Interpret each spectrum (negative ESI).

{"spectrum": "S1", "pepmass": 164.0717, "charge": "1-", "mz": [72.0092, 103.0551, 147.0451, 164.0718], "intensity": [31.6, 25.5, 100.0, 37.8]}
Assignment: [M-H]- of C9H11NO2, probably Phenylalanine, NC(Cc1ccccc1)C(=O)O. Likely class: Carboxylic acids and derivatives. (p = 0.74). Elutes at 21.7 min. CE 40.
Assigned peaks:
m/z 164.0718 C9H10NO2- (precursor)
m/z 147.0451 C9H7O2-
m/z 103.0551 C8H7-
m/z 72.0092 C2H2NO2-
Ranked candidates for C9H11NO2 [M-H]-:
Phenylalanine, NC(Cc1ccccc1)C(=O)O 0.74
not listed 0.26

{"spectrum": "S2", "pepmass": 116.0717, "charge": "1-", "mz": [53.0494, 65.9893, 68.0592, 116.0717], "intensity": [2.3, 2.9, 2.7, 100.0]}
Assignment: Tentative composition C5H10NO2-. Elutes at 21.9 min. CE 40.

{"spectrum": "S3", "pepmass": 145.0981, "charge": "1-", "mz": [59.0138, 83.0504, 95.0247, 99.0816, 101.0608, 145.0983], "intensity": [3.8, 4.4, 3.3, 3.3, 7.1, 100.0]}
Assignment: Ion C6H13N2O2-, likely [M-H]- of C6H14N2O2; structure open. (p = 0.76). Elutes at 21.8 min. CE 40.
Assigned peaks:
m/z 145.0983 C6H13N2O2- (precursor)
m/z 101.0608 C5H9O2-
m/z 83.0504 C5H7O-
m/z 59.0138 C2H3O2-
Ranked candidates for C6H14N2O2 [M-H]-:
NCCCC(N)CC(=O)O 0.06
6-amino-2-(hydroxyamino)hexanal, NCCCCC(C=O)NO 0.04
not listed 0.90

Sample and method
Species: Mus musculus
Mass spectrometer: Thermo Q Exactive Orbitrap
Extract: 80% methanol
Material: T cells
Sample: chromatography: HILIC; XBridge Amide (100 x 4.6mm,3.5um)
